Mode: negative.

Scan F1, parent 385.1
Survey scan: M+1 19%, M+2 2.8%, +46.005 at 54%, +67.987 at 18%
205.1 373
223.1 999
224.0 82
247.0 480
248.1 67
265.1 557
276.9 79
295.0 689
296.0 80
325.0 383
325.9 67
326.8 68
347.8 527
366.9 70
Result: Tentative composition C17H21O10-. The call may need more than this one scan. Observed at 22.7 min. Energy setting: 35.

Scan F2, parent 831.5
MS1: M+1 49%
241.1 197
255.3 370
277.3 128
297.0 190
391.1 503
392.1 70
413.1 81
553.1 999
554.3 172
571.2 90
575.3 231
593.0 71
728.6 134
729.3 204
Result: Tentative composition C43H76O13P-. The call may need more than this one scan. Observed at 58.9 min. Energy setting: 35.

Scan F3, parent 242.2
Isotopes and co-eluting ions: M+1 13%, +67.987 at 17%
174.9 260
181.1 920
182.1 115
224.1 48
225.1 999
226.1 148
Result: Tentative composition C13H24NO3-. The call may need more than this one scan. Observed at 51.2 min. Energy setting: 35.

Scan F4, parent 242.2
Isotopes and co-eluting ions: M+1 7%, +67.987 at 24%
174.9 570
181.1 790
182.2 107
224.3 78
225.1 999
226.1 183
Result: Tentative composition C13H24NO3-. The call may need more than this one scan. Observed at 51.2 min. Energy setting: 35.

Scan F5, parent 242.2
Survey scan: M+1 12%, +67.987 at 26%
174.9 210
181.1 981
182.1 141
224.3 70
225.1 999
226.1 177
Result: Tentative composition C13H24NO3-. The call may need more than this one scan. Observed at 51.0 min. Energy setting: 35.

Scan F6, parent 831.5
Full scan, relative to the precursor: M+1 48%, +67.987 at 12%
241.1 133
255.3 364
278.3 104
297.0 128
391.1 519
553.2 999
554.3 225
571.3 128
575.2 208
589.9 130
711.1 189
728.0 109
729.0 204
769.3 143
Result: Tentative composition C43H76O13P-. The call may need more than this one scan. Observed at 58.0 min. Energy setting: 35.

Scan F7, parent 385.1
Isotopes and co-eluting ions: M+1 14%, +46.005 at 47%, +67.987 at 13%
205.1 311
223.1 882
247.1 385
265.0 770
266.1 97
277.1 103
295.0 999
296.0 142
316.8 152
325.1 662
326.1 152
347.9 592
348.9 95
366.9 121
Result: Tentative composition C17H21O10-. The call may need more than this one scan. Observed at 22.8 min. Energy setting: 35.

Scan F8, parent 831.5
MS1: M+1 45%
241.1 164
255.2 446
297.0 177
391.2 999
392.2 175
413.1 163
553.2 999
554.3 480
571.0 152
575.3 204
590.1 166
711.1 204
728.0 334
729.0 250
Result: Tentative composition C43H76O13P-. The call may need more than this one scan. Observed at 57.8 min. Energy setting: 35.

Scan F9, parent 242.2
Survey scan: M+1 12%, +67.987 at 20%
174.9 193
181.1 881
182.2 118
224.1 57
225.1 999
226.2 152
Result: Tentative composition C13H24NO3-. The call may need more than this one scan. Observed at 51.1 min. Energy setting: 35.

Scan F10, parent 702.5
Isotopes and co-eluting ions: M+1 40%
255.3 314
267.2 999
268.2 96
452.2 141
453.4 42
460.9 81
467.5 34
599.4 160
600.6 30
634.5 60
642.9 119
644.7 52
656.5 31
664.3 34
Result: Tentative composition C38H73NO8P-. The call may need more than this one scan. Observed at 58.9 min. Energy setting: 35.

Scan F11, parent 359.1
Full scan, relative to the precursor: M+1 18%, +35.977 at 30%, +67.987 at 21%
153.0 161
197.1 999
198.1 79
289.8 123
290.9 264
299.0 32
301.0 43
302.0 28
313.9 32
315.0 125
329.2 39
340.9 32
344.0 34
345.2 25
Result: Tentative composition C16H23O9-. The call may need more than this one scan. Observed at 27.5 min. Energy setting: 35.

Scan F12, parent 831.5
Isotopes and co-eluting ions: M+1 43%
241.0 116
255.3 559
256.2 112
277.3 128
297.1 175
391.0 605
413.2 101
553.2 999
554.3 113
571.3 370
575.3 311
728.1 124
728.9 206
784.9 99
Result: Tentative composition C43H76O13P-. The call may need more than this one scan. Observed at 59.1 min. Energy setting: 35.

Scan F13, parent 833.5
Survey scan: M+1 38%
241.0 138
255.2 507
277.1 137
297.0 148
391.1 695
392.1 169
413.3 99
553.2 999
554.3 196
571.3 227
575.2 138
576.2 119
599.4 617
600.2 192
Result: Tentative composition C43H78O13P-. The call may need more than this one scan. Observed at 58.6 min. Energy setting: 35.

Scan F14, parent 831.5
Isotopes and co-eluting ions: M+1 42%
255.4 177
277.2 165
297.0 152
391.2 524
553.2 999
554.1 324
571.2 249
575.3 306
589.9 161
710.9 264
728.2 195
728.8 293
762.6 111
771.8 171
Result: Tentative composition C43H76O13P-. The call may need more than this one scan. Observed at 57.5 min. Energy setting: 35.

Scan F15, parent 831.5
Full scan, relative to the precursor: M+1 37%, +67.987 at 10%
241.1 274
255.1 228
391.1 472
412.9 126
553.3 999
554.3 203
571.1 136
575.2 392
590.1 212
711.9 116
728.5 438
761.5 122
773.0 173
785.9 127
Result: Tentative composition C43H76O13P-. The call may need more than this one scan. Observed at 57.2 min. Energy setting: 35.

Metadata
Acquired on: Thermo Scientific LTQ FT
